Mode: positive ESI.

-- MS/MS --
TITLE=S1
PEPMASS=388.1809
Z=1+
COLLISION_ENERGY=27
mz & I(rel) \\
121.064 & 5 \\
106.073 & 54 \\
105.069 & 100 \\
Likely formula C22H26O6 ([M+H]+, ion C22H27O6+). What was isolated is the M+1 isotope of that ion. Observed at 0.9 min.

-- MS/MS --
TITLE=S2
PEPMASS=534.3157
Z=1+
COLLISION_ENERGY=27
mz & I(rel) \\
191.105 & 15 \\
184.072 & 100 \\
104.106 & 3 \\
Likely the lipid PC 18:2 (C26H48NO8P, [M+H]+). This scan alone may not settle the call. Observed at 1.0 min.
Annotated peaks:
  191.105 C12H15O2+
  184.072 C5H15NO4P+

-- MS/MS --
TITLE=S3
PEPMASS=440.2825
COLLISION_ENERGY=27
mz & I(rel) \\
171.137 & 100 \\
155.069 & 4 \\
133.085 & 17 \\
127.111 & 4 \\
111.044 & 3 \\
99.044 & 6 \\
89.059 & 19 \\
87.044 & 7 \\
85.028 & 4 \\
By mass alone: 89.059 C4H9O2+, 87.044 C4H7O2+. Often a marker: 89.059 (polyethylene glycol unit); isomers are possible. Candidate ion formulas, none certain: C20H42NO9+, score 0.08. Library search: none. Observed at 1.0 min.

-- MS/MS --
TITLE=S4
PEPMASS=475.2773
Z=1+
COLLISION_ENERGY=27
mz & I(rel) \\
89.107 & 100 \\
Ion formula probably C24H40N2NaO6+. Another ion of the same compound would help confirm this. Observed at 1.0 min.
Annotated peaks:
  89.107 C4H13N2+

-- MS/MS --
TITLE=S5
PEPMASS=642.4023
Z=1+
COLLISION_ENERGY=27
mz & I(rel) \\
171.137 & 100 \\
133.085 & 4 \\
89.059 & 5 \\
By mass alone: 89.059 C4H9O2+. Candidate ion formulas, none certain: C30H60NO13+, score 0.38; C37H56NO8+, score 0.09. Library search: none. Observed at 1.0 min.

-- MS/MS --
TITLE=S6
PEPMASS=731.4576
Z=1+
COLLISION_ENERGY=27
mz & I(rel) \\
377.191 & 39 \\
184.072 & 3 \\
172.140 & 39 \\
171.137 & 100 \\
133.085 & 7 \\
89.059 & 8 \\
Likely formula C34H64O15 ([M+NH4]+, ion C34H68NO15+). What was isolated is the M+1 isotope of that ion. Observed at 1.0 min.

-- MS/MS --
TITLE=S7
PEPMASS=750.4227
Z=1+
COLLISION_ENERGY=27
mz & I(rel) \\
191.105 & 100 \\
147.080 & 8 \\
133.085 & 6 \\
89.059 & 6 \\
By mass alone: 89.059 C4H9O2+. Candidate ion formulas, none certain: C43H60NO10+, score 0.13. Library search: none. Observed at 0.9 min.

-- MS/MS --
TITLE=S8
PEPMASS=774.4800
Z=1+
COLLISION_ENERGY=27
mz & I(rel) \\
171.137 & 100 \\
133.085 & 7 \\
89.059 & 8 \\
[M+NH4]+ of C36H68O16; best candidate, uncertain: CCCCCCCC(=O)OCCOCCOCCOCCOCCOCCOCCOCCOCCOCCOCCOC(=O)CCCCC(=O)O. Observed at 0.9 min.
Annotated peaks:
  171.137 C10H19O2+
  133.085 C6H13O3+
  89.059 C4H9O2+
Candidates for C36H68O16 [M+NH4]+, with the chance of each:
  0.68 CCCCCCCC(=O)OCCOCCOCCOCCOCCOCCOCCOCCOCCOCCOCCOC(=O)CCCCC(=O)O
  0.32 none of these

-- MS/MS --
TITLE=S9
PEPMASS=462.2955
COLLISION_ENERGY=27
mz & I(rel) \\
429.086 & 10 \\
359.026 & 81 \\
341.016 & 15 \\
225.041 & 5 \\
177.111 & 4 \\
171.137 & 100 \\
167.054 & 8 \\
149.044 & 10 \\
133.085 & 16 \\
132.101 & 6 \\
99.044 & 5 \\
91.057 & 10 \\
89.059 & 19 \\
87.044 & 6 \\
Reads as siloxane background ion. The spectrum may be mixed. Observed at 1.0 min.

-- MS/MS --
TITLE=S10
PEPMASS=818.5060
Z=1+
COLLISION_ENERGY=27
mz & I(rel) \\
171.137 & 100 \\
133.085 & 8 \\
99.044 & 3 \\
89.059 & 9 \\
Likely formula C38H72O17 ([M+NH4]+, ion C38H76NO17+). Observed at 0.9 min.
Annotated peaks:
  171.137 C10H19O2+
  133.085 C6H13O3+
  89.059 C4H9O2+
Candidates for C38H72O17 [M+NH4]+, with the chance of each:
  0.50 CCCCCCCC(=O)OCCOCCOCCOCCOCCOCCOCCOCCOCCOCCOCCOCCOC(=O)CCCCC(=O)O
  0.04 CCCCC(CC)C(=O)OCCOCCOCCOCCOCCOCCOCCOCCOCCOCCOCCOCCOC(=O)CCCCC(=O)O
  0.46 none of these

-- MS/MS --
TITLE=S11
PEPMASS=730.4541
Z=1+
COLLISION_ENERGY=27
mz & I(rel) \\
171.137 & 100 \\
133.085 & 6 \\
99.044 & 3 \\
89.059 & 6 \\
Tentatively CCCCCCCC(=O)OCCOCCOCCOCCOCCOCCOCCOCCOCCOCCOC(=O)CCCCC(=O)O or a related isomer (C34H64O15, [M+NH4]+). Observed at 1.0 min.
Annotated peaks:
  171.137 C10H19O2+
  133.085 C6H13O3+
  89.059 C4H9O2+
Candidates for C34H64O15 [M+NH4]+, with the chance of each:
  0.42 CCCCCCCC(=O)OCCOCCOCCOCCOCCOCCOCCOCCOCCOCCOC(=O)CCCCC(=O)O
  0.14 CCCCC(CC)C(=O)OCCOCCOCCOCCOCCOCCOCCOCCOCCOCCOC(=O)CCCCC(=O)O
  0.44 none of these

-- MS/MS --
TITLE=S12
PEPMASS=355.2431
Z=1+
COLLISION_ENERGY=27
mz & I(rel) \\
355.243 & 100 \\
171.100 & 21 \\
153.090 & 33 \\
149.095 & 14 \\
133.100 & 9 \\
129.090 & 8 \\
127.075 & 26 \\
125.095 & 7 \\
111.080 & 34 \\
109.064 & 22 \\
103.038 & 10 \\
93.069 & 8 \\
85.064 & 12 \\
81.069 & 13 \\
By mass alone: 133.100 C10H13+, 103.038 C4H7O3+, 93.069 C7H9+, 81.069 C6H9+. No formula scored well. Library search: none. Observed at 0.9 min.

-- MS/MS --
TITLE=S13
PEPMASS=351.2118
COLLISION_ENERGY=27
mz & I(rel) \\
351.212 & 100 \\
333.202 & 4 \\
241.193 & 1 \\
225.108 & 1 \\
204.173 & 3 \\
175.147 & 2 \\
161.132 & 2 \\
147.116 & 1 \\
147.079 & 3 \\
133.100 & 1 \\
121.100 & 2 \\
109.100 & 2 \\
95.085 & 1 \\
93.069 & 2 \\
By mass alone: 161.132 C12H17+, 121.100 C9H13+, 95.085 C7H11+, 93.069 C7H9+. No formula scored well. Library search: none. Observed at 0.9 min.

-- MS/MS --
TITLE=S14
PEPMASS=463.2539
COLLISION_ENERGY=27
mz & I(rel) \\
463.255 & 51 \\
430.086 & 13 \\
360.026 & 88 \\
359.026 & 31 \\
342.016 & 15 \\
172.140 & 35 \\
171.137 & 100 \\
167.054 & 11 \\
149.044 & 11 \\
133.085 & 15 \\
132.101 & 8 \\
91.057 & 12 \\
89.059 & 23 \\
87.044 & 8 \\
By mass alone: 89.059 C4H9O2+, 87.044 C4H7O2+. Often a marker: 89.059 (polyethylene glycol unit); isomers are possible. No formula scored well. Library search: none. Observed at 0.9 min.

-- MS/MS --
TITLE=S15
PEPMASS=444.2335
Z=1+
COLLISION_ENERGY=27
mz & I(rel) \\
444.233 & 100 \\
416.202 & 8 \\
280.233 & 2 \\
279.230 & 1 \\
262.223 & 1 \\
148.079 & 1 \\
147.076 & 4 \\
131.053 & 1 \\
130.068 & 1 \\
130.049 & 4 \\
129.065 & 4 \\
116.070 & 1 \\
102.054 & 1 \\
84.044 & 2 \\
Precursor loses C2H4 to 416.202. By mass alone: 130.049 C5H8NO3+, 116.070 C5H10NO2+, 102.054 C4H8NO2+, 84.044 C4H6NO+. Often a marker: 84.044 (glutamate or glutamine fragment); isomers are possible. No formula scored well. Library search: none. Observed at 0.9 min.

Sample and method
Organism: Helicoverpa armigera
Instrument: Thermo Fusion Tribrid Orbitrap
Medium: artificial diet
Material: whole larvae
Treatment: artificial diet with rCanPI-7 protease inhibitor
Time: mid response (12-24 h)
Method: positive mode
Sample metadata: sample source: Mid
Data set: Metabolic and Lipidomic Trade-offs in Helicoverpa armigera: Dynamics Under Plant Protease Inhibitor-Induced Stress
